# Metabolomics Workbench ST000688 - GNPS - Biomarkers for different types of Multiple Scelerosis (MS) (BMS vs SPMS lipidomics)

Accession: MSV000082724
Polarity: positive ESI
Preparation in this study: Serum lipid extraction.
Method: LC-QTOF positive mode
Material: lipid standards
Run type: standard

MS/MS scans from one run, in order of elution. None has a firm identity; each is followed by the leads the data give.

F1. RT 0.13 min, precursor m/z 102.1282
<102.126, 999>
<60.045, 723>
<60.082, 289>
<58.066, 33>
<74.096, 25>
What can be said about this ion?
Likely formula C6H15N ([M+H]+, ion C6H16N+).

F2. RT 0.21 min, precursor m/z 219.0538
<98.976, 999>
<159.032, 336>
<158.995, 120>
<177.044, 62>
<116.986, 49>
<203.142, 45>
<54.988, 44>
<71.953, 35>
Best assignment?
Likely metal adduct ion. Estimated probability 0.60.

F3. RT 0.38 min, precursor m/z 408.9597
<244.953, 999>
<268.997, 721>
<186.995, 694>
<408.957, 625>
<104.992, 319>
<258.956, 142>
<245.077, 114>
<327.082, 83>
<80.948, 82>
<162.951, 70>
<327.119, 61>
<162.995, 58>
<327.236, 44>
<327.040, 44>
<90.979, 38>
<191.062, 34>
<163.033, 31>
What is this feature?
Reads as salt cluster ion (C8H12O8ClNa6+). Estimated probability 0.92.

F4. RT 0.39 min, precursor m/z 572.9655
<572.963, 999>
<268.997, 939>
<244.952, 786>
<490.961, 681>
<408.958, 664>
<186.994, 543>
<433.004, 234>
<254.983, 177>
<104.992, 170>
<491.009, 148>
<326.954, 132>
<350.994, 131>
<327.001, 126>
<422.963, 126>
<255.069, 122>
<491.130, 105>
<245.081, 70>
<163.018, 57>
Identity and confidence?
Reads as salt cluster ion (C12H18O12ClNa8+). Estimated probability 0.82.

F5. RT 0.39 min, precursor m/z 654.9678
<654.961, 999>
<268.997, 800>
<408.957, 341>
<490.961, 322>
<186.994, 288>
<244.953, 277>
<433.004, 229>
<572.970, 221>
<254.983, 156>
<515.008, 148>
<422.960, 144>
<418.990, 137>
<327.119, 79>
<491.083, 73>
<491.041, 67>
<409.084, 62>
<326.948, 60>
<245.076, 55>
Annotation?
Reads as salt cluster ion (C14H21O14ClNa9+). Estimated probability 0.64.

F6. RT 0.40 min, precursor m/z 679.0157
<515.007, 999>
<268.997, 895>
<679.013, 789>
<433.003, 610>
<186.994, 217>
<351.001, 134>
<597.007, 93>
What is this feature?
Reads as salt cluster ion (C16H24O16Na9+). Estimated probability 0.87.

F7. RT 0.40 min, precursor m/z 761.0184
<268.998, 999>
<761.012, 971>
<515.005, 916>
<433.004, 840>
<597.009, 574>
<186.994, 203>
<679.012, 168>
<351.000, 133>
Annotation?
Reads as salt cluster ion (C18H27O18Na10+). Estimated probability 0.86.

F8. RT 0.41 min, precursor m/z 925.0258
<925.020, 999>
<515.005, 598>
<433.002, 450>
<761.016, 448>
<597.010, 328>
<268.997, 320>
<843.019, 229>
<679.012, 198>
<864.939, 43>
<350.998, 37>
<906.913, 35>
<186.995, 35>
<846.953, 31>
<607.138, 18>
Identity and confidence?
Reads as salt cluster ion (C22H33O22Na12+). Estimated probability 0.77.

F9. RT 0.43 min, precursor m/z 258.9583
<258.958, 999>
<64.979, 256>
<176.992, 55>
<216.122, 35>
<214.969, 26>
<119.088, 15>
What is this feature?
Likely inorganic or metal-containing ion. Estimated probability 0.80.

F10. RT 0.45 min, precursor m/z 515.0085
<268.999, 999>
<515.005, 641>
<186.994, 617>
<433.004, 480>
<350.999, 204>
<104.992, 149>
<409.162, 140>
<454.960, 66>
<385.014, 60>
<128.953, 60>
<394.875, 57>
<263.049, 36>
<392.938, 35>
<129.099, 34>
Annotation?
Reads as salt cluster ion (C12H18O12Na7+). Estimated probability 0.92.

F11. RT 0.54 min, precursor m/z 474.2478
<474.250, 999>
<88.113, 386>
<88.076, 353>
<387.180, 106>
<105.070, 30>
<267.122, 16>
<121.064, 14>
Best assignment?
Likely formula C27H31N5O3 ([M+H]+, ion C27H32N5O3+). Estimated probability 0.75.
Peak formulas, by exact mass: 474.250: C27H32N5O3+ precursor | 387.180: C23H23N4O2+ (loss of C4H9NO) | 267.122: C15H15N4O+ | 105.070: C8H9+ | 88.113: C5H14N+ | 88.076: C4H10NO+

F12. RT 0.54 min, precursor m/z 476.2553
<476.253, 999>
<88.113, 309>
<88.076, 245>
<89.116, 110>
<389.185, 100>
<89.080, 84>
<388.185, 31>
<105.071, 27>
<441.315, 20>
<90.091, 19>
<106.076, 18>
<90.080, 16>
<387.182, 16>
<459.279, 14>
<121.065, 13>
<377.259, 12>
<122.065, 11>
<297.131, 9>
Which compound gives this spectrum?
Tentative composition C27H32N5O3+. The selected precursor is its M+2 isotope peak. Estimated probability 0.61.

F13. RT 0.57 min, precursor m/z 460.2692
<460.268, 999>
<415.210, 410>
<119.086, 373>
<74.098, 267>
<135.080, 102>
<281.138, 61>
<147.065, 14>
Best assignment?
Tentative composition C26H38NO6+. Estimated probability 0.59.
Peak formulas, by exact mass: 460.268: C26H38NO6+ precursor | 415.210: C24H31O6+ (loss of C2H7N) | 281.138: C15H21O5+ | 135.080: C9H11O+ | 119.086: C9H11+

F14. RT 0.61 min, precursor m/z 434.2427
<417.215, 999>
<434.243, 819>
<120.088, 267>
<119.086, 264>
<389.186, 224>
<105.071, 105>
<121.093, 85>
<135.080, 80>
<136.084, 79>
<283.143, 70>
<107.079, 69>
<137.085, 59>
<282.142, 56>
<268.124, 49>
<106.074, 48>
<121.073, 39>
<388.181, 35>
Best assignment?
Tentative composition C26H32N3O3+. Estimated probability 0.78.
Peak formulas, by exact mass: 434.243: C26H32N3O3+ precursor | 417.215: C26H29N2O3+ (loss of NH3) | 389.186: C24H25N2O3+ (loss of C2H7N) | 283.143: C17H19N2O2+ | 135.080: C9H11O+ | 119.086: C9H11+

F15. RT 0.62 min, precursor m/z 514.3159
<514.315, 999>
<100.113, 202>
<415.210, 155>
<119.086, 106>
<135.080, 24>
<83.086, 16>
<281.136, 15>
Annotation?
Tentative formulas, best first: C30H44NO6+ (score 0.42, explains 91%). By mass alone: 119.086 C9H11+, 100.113 C6H14N+, 83.086 C6H11+.

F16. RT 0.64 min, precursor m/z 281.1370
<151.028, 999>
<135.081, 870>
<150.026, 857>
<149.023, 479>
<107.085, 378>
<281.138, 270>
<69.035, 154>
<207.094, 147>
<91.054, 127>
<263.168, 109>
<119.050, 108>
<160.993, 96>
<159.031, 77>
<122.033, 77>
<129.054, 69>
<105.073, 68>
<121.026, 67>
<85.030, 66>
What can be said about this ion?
Composition C15H21O5+; not identified further. This scan alone may not settle the call.

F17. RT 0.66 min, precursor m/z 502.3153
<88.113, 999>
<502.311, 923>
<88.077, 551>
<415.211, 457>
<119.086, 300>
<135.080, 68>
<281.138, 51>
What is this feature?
By mass alone: 119.086 C9H11+, 88.077 C4H10NO+.

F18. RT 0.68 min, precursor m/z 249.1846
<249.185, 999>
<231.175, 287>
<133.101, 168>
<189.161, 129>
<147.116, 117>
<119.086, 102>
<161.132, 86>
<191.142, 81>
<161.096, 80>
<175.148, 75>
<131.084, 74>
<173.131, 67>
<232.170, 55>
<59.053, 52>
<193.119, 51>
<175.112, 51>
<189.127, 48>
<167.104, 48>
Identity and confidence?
Likely formula C16H24O2 ([M+H]+, ion C16H25O2+). Estimated probability 0.79.
Peak formulas, by exact mass: 249.185: C16H25O2+ precursor | 231.175: C16H23O+ (loss of H2O) | 191.142: C13H19O+ (loss of C3H6O) | 189.127: C13H17O+ (loss of C3H8O) | 175.148: C13H19+ (loss of C3H6O2) | 175.112: C12H15O+ (loss of C4H10O) | 173.131: C13H17+ (loss of C3H8O2) | 161.132: C12H17+ (loss of C4H8O2) | 161.096: C11H13O+ (loss of C5H12O) | 147.116: C11H15+ | 133.101: C10H13+ | 119.086: C9H11+

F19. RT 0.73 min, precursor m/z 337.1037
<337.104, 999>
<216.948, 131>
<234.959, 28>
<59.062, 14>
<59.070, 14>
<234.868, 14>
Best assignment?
Composition C18H18NaO5+; not identified further. Another ion of the same compound would help confirm this.

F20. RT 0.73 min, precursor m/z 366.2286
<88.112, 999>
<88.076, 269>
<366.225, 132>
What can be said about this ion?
Tentative formulas, best first: C20H32NO5+ (score 0.35, explains 86%). By mass alone: 88.112 C5H14N+, 88.076 C4H10NO+.

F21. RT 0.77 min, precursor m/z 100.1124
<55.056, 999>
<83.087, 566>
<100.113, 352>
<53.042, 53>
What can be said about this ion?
Composition C6H14N+; not identified further. Some main peaks are unassigned, so the spectrum may be mixed.

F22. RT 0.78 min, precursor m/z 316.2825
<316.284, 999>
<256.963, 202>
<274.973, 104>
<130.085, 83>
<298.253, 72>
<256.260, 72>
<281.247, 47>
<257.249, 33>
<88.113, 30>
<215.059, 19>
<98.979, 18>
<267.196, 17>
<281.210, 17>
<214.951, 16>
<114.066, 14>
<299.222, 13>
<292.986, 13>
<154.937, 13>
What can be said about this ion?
Losses from the precursor: C2H4O2 to 256.260. By mass alone: 88.113 C5H14N+.

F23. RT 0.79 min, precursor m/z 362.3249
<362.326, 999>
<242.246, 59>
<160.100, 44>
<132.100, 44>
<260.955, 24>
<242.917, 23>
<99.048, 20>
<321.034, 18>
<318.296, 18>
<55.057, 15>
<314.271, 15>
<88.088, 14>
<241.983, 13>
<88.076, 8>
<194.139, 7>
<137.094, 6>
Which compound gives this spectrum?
By mass alone: 88.088 C3H10N3+, 88.076 C4H10NO+.

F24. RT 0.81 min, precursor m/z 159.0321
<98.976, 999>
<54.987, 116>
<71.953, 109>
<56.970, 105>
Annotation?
Likely inorganic or metal-containing ion. Estimated probability 0.80.

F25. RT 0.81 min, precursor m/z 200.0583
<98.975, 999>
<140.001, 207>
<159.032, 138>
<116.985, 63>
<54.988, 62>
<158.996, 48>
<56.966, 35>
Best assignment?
Reads as calcium adduct ion (CaC7H14NO3+). Estimated probability 0.58.
